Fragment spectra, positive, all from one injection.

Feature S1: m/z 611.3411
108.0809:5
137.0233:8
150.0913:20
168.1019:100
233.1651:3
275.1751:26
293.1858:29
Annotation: Ion formula probably C33H47N4O7+. Class: Tetrapyrroles and derivatives. A better scan would help confirm this. Confidence 0.83. RT 4.9 min.
Peaks: 293.1858 C16H25N2O3+; 275.1751 C16H23N2O2+; 168.1019 C9H14NO2+; 150.0913 C9H12NO+; 137.0233 C7H5O3+; 108.0809 C7H10N+

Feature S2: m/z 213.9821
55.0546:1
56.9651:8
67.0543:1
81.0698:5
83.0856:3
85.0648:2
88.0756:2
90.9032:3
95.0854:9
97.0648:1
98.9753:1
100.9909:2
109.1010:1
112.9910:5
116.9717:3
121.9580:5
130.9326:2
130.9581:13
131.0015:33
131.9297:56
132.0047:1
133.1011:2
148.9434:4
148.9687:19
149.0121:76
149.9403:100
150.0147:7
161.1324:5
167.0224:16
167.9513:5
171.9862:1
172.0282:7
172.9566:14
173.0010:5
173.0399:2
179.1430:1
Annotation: Likely inorganic or metal-containing ion. Confidence 0.80. RT 5.0 min.

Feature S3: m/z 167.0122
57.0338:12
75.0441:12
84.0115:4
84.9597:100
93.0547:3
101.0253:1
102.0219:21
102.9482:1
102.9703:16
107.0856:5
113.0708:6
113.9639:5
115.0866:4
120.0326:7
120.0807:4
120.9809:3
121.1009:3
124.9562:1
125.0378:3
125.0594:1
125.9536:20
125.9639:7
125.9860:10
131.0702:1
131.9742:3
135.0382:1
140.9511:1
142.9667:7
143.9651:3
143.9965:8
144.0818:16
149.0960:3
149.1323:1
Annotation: Reads as calcium adduct ion (CaC5H7N2O2+). Confidence 0.60. RT 5.0 min.

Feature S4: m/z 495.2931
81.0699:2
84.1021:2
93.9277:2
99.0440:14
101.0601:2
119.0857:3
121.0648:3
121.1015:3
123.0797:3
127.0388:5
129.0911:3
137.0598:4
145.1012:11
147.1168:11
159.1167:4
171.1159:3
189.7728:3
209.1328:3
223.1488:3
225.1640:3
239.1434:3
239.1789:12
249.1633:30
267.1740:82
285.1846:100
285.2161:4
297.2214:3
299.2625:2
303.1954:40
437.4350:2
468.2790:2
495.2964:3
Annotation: C27H43O8+; most likely C27H42O8 as [M+H]+. No structure assigned. Class: Steroids and steroid derivatives. Confidence 0.89. RT 5.0 min.
Peaks: 495.2964 C27H43O8+ precursor; 303.1954 C19H27O3+ loss of C8H16O5; 285.1846 C19H25O2+; 267.1740 C19H23O+; 249.1633 C19H21+; 239.1789 C18H23+; 147.1168 C11H15+; 145.1012 C11H13+; 127.0388 C6H7O3+; 99.0440 C5H7O2+

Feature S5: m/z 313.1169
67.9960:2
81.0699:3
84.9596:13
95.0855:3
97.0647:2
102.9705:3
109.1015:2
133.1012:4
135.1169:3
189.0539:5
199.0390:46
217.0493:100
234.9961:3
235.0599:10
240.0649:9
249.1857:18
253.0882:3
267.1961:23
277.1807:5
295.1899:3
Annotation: Ion formula probably C17H17N2O4+. Another ion of the same compound would help confirm this. Confidence 0.61. RT 5.0 min.
Peaks: 240.0649 C14H10NO3+ loss of C3H7NO; 217.0493 C12H9O4+ loss of C5H8N2; 199.0390 C12H7O3+ loss of C5H10N2O; 189.0539 C11H9O3+ loss of C6H8N2O

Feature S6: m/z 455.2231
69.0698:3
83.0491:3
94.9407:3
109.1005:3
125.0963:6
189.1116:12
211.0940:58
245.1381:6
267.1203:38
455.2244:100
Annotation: Ion formula probably C21H36NaO9+. RT 5.0 min.
Peaks: 455.2244 C21H36NaO9+ precursor; 267.1203 C12H20NaO5+ loss of C9H16O4; 245.1381 C12H21O5+; 211.0940 C9H16NaO4+; 189.1116 C9H17O4+; 125.0963 C8H13O+; 109.1005 C8H13+; 83.0491 C5H7O+; 69.0698 C5H9+

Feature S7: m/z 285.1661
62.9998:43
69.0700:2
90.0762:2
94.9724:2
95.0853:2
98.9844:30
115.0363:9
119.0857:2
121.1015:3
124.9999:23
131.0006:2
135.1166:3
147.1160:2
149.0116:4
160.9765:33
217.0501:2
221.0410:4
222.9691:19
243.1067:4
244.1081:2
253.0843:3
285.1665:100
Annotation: Ion formula probably C13H26NaO5+. RT 5.0 min.

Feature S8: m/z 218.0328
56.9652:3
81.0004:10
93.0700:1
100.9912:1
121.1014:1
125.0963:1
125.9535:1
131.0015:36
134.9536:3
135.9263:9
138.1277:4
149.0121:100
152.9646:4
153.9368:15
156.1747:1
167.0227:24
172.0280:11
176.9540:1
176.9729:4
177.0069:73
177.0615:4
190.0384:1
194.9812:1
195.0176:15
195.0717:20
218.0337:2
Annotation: Likely metal adduct ion. Confidence 0.84. RT 5.1 min.

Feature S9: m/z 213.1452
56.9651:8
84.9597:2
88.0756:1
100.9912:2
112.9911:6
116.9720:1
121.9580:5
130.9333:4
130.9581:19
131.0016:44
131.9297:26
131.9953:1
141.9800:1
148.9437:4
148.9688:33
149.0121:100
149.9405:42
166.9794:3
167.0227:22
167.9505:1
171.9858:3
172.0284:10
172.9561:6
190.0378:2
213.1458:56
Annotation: Likely inorganic or metal-containing ion. A better scan would help confirm this. Confidence 0.77. RT 5.1 min.

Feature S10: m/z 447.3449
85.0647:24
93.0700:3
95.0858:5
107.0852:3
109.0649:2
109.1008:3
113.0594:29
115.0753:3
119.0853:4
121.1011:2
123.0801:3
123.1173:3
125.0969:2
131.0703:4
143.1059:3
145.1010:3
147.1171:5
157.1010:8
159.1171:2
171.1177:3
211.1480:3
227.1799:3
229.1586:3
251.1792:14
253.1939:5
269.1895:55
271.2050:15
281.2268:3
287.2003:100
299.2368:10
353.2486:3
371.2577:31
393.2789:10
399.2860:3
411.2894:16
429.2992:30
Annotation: Composition C28H47O4+; not identified further. Class: Steroids and steroid derivatives. A better scan would help confirm this. Confidence 0.97. RT 5.1 min.
Candidates for C28H46O4 [M+H]+, with the chance of each: 0.10 CC(CCC(=O)OC(C)(C)C)C1CCC2C3C(=O)CC4CC(O)CCC4(C)C3CCC12C; 0.05 CC(CCC(=O)OCC=CCO)C1CCC2C3CCC4CC(O)CCC4(C)C3CCC12C; 0.03 C=C1C(=CC=C2CCCC3(C)C2CCC3C(C)OCCC(O)(CC)CC)CC(O)CC1O; 0.82 something else
Peaks: 299.2368 C21H31O+ loss of C7H16O3; 287.2003 C19H27O2+ loss of C9H20O2; 271.2050 C19H27O+ loss of C9H20O3; 157.1010 C12H13+; 147.1171 C11H15+; 113.0594 C6H9O2+; 95.0858 C7H11+; 85.0647 C5H9O+

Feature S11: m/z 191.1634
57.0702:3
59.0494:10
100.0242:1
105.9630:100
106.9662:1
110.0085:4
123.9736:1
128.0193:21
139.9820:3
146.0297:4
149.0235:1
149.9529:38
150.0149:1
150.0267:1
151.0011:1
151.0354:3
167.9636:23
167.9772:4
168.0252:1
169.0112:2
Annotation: Ion formula probably C10H23O3+. This spectrum alone may not be enough to confirm it. Some main peaks are unassigned, so the spectrum may be mixed. RT 5.1 min.

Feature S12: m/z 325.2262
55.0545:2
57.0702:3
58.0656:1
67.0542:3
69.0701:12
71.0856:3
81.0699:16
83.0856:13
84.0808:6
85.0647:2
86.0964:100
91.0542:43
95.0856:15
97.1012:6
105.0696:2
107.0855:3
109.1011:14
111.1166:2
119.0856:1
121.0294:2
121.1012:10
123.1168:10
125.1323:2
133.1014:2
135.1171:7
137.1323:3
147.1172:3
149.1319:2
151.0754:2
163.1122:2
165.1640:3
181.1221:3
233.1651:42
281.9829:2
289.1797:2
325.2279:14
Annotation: [M]+ of C21H29N2O, probably Denatonium, CC[N+](CC)(CC(=O)Nc1c(C)cccc1C)Cc1ccccc1. Class: Carboxylic acids and derivatives. Confidence 0.85. RT 5.1 min.
Candidates for C21H29N2O [M]+, with the chance of each: 0.85 Denatonium, CC[N+](CC)(CC(=O)Nc1c(C)cccc1C)Cc1ccccc1; 0.15 something else
Peaks: 325.2279 C21H29N2O+ precursor; 233.1651 C14H21N2O+ loss of C7H8; 135.1171 C10H15+ loss of C11H14N2O; 123.1168 C9H15+; 121.1012 C9H13+; 109.1011 C8H13+; 97.1012 C7H13+; 95.0856 C7H11+; 91.0542 C7H7+ benzyl/tropylium; 86.0964 C5H12N+; 84.0808 C5H10N+; 83.0856 C6H11+; 81.0699 C6H9+; 69.0701 C5H9+

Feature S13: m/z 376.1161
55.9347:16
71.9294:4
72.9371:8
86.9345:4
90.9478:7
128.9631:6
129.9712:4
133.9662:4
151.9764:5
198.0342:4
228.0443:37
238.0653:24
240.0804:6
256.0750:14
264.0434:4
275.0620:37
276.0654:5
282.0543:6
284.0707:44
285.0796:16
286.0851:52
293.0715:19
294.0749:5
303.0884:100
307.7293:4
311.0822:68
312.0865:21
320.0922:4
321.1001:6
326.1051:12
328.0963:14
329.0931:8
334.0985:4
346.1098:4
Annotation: Reads as iron adduct ion (FeC12H31NO6Cl+). Confidence 0.63. RT 5.1 min.

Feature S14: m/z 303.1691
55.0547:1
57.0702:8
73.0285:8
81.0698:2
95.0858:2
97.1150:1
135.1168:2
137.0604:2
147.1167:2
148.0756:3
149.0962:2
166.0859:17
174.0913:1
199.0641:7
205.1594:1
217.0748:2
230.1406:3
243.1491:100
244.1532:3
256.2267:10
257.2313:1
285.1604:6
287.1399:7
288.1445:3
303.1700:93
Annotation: [M+H]+ of C17H22N2O3; a weak lead is CCC1=C(C)C(=O)NC1=Cc1[nH]c(C)c(CCC(=O)O)c1C or something close to it. Class: Tetrapyrroles and derivatives. Confidence 0.51. RT 5.1 min.
Candidates for C17H22N2O3 [M+H]+, with the chance of each: 0.29 CCC1=C(C)C(=O)NC1=Cc1[nH]c(C)c(CCC(=O)O)c1C; 0.05 CCC1=C(CC)C(=Cc2[nH]cc(CCC(=O)O)c2C)NC1=O; 0.04 CCC1=C(C)C(=O)NC1=Cc1cc(C)c(CCCC(=O)O)[nH]1; 0.62 something else
Peaks: 303.1700 C17H23N2O3+ precursor; 287.1399 C16H19N2O3+ loss of CH4; 285.1604 C17H21N2O2+ loss of H2O; 243.1491 C15H19N2O+ loss of C2H4O2; 166.0859 C9H12NO2+ loss of C8H11NO; 73.0285 C3H5O2+; 57.0702 C4H9+

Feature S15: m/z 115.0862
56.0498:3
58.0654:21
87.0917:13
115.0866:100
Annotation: Tentatively 1,3-Dimethyl-2-imidazolidinone, CN1CCN(C)C1=O (C5H10N2O, [M+H]+). Confidence 0.68. RT 5.2 min.
Candidates for C5H10N2O [M+H]+, with the chance of each: 0.68 1,3-Dimethyl-2-imidazolidinone, CN1CCN(C)C1=O; 0.07 1-methylpiperazin-2-one, CN1CCNCC1=O; 0.25 something else
Peaks: 115.0866 C5H11N2O+ precursor; 87.0917 C4H11N2+ loss of CO; 58.0654 C3H8N+ loss of C2H3NO; 56.0498 C3H6N+ loss of C2H5NO

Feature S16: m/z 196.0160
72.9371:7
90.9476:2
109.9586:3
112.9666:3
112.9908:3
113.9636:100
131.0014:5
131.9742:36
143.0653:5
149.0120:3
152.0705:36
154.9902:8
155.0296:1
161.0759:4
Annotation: Reads as iron adduct ion (FeC6H10N3O+). Confidence 0.86. RT 5.2 min.

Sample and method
Organism or sample type: Ceratotherium simum
Instrument: Q Exactive
Study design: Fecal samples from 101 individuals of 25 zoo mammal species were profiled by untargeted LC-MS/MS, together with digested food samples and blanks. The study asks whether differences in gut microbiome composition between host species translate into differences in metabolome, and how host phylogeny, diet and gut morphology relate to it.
Extract: 50% methanol
Material: feces
Method: LC-MS/MS, Q Exactive, DDA
Study: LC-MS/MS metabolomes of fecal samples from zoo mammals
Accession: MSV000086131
